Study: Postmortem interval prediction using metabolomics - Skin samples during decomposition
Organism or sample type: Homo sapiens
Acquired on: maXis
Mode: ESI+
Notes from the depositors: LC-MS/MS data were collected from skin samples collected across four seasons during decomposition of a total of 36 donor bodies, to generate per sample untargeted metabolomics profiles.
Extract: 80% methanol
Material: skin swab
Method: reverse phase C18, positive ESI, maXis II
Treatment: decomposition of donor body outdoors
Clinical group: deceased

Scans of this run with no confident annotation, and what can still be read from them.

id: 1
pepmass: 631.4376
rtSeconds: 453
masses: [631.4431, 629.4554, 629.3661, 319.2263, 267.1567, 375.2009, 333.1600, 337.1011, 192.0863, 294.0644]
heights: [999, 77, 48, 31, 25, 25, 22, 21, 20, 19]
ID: Tentative composition C32H64NaO10+. This ion alone may not settle the call.

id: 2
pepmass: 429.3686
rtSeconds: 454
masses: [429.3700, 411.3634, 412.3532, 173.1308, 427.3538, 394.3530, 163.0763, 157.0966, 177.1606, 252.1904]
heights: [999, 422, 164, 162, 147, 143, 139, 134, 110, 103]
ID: Tentative composition C29H49O2+. This scan alone may not settle the call.

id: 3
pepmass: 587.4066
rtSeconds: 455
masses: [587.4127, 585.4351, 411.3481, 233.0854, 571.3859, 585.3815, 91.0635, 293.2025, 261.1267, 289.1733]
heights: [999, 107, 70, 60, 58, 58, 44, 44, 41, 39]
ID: Tentative composition C30H60NaO9+. This ion alone may not settle the call.

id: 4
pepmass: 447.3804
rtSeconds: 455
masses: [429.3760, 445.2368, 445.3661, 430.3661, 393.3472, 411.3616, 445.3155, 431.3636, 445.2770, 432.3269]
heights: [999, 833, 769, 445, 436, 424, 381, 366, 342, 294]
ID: Tentative composition C29H51O3+. Much of the strong signal is not assigned to this ion.

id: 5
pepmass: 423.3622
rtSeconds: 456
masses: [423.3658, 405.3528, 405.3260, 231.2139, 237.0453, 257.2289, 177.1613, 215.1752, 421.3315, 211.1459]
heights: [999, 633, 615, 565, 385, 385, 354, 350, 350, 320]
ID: Tentative composition C30H47O+. Much of the strong signal is not assigned to this ion.

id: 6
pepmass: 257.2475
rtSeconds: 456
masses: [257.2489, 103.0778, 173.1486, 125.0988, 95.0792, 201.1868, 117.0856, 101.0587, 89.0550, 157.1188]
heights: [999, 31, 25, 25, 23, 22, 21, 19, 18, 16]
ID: Ion formula C16H33O2+; adduct and structure open. This scan alone may not settle the call.

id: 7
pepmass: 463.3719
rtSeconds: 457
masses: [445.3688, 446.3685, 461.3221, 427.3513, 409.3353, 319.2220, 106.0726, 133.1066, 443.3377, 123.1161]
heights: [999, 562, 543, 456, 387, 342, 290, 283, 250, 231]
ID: Losses from the precursor: 2 H2O to 427.3513.

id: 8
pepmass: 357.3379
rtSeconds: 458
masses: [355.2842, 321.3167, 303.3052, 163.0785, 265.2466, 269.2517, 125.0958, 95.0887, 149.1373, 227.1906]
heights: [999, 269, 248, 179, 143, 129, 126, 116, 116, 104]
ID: Tentative composition C22H45O3+. This scan alone may not settle the call. Much of the strong signal is not assigned to this ion.

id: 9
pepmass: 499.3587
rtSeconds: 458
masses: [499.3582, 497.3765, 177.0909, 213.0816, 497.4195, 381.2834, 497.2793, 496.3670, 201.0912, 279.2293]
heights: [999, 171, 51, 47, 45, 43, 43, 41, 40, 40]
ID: Tentative composition C26H52NaO7+. This ion alone may not settle the call.

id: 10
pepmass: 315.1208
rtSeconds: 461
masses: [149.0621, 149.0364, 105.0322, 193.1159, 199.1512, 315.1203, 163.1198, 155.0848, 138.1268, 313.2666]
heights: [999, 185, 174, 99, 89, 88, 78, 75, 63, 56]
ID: [M+H]+ of C18H18O5, probably Diethylene glycol dibenzoate, O=C(OCCOCCOC(=O)c1ccccc1)c1ccccc1. Much of the strong signal is not assigned to this ion.

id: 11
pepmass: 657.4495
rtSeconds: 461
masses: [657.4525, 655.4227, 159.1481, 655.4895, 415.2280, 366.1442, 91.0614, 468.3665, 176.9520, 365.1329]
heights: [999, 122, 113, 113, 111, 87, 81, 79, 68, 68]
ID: Tentative composition C34H66NaO10+. This ion alone may not settle the call.

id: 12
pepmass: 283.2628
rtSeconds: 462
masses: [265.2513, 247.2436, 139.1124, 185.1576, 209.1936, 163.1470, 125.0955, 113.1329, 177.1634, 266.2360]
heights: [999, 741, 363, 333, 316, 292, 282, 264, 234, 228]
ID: Tentatively the lipid FA 18:1 (C18H34O2, [M+H]+).
Assigned peaks: 265.2513 C18H33O+ (H2O lost) | 247.2436 C18H31+ (2 H2O lost) | 139.1124 C9H15O+ | 125.0955 C8H13O+ | 113.1329 C8H17+

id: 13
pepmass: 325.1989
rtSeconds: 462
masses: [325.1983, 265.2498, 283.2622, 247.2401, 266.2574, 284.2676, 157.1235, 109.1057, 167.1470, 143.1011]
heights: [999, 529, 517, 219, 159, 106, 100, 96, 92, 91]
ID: Unassigned.

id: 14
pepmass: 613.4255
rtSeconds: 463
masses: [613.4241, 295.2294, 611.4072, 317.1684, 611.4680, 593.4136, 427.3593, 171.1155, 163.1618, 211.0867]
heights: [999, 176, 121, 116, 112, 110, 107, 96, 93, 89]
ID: Tentative composition C32H62NaO9+. This ion alone may not settle the call.

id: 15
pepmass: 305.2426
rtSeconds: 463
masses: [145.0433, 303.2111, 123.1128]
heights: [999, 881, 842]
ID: Ion formula C18H34NaO2+; adduct and structure open. This ion alone may not settle the call.

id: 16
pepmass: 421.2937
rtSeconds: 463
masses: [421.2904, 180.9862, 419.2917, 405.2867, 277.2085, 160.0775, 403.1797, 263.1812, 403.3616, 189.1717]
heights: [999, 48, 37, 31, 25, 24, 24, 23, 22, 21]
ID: Tentative composition C23H42NaO5+. This ion alone may not settle the call.

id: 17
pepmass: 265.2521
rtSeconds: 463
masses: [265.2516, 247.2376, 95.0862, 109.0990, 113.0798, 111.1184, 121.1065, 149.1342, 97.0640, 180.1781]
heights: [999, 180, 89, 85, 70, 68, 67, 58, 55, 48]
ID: Ion formula C18H33O+; adduct and structure open.

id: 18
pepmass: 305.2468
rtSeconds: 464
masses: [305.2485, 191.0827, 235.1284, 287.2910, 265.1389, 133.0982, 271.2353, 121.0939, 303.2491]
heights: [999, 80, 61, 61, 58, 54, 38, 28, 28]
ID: Ion formula C18H34NaO2+; adduct and structure open. This ion alone may not settle the call.

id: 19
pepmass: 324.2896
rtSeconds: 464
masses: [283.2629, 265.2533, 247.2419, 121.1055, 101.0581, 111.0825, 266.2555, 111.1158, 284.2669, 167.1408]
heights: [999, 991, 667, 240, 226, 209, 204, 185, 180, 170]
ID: Tentative composition C20H38NO2+. This scan alone may not settle the call.
Assigned peaks: 283.2629 C18H35O2+ (C2H3N lost) | 265.2533 C18H33O+ (C2H5NO lost) | 247.2419 C18H31+ (C2H7NO2 lost) | 111.1158 C8H15+ | 101.0581 C5H9O2+

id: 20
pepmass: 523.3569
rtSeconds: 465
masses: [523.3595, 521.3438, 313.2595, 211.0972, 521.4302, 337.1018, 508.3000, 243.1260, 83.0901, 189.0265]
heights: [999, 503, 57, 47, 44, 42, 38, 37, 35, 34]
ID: Ion formula C28H52NaO7+; adduct and structure open. This ion alone may not settle the call.

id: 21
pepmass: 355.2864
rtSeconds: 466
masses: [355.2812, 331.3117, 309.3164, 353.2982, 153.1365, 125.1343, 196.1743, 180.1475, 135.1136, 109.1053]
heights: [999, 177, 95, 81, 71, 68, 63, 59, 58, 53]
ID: Tentative composition C21H39O4+. This scan alone may not settle the call.

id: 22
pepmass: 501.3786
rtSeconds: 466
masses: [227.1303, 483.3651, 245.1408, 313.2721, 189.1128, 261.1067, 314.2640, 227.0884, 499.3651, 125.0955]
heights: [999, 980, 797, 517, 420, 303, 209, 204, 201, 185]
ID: Tentative composition C28H53O7+.
Assigned peaks: 483.3651 C28H51O6+ (H2O lost) | 313.2721 C19H37O3+ | 245.1408 C12H21O5+ | 227.1303 C12H19O4+ | 189.1128 C9H17O4+ | 125.0955 C8H13O+

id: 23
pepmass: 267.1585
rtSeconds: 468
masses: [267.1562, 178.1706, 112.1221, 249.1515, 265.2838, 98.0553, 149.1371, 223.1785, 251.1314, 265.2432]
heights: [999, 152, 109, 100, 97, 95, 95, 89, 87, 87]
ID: Tentative composition C15H23O4+. This scan alone may not settle the call.

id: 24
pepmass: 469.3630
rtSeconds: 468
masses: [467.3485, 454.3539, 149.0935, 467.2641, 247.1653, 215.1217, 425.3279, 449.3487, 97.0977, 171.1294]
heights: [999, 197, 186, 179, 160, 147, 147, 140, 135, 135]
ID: Tentative composition C31H49O3+. This scan alone may not settle the call.

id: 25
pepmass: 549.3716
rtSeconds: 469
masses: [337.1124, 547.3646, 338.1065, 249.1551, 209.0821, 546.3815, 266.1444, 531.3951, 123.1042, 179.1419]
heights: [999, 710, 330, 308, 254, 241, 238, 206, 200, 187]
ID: Ion formula C30H54NaO7+; adduct and structure open. This ion alone may not settle the call.

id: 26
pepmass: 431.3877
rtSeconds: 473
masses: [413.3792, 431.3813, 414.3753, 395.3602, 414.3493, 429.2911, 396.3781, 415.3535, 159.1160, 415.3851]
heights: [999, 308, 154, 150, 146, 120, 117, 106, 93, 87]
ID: Tentative composition C29H51O2+.
Assigned peaks: 415.3535 C28H47O2+ (CH4 lost) | 413.3792 C29H49O+ (H2O lost) | 159.1160 C12H15+

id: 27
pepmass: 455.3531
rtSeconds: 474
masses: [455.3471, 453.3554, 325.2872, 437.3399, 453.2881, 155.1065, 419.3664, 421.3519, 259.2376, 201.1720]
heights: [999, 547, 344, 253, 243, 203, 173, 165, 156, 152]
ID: Tentative composition C30H47O3+. This scan alone may not settle the call.

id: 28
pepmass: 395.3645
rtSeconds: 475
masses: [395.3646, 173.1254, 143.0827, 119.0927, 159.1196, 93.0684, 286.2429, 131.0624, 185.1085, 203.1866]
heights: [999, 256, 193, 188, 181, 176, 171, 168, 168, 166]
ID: Tentative composition C29H47+. This scan alone may not settle the call. Much of the strong signal is not assigned to this ion.

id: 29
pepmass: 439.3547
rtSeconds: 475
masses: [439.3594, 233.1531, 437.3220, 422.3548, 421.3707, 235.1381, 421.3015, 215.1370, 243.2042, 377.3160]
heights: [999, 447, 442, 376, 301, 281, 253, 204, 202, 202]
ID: Tentative composition C30H47O2+. This scan alone may not settle the call. Much of the strong signal is not assigned to this ion.

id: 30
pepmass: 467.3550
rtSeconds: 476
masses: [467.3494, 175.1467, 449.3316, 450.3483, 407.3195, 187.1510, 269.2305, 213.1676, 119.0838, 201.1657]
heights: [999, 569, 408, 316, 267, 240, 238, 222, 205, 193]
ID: Tentative composition C31H47O3+. May be an in-source fragment. Much of the strong signal is not assigned to this ion.

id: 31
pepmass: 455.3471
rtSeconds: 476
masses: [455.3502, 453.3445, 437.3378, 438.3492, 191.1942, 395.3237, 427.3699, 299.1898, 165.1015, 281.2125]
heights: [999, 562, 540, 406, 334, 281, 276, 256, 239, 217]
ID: Tentative composition C30H47O3+. This scan alone may not settle the call. Much of the strong signal is not assigned to this ion.

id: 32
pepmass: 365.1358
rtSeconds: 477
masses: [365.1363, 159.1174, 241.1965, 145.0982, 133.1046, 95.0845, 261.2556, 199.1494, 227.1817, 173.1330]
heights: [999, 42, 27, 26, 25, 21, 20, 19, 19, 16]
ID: Ion formula C20H22NaO5+; adduct and structure open. This ion alone may not settle the call.

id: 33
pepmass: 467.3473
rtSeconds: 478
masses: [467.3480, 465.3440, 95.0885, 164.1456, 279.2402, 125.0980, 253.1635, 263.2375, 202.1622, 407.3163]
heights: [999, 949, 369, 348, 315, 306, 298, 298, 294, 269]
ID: Tentative composition C29H48NaO3+. This ion alone may not settle the call. Much of the strong signal is not assigned to this ion.

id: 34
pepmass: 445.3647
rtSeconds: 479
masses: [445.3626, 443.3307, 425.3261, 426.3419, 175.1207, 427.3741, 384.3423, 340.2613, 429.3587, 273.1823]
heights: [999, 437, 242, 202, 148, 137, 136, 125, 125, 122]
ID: Tentative composition C29H49O3+. This scan alone may not settle the call. Much of the strong signal is not assigned to this ion.
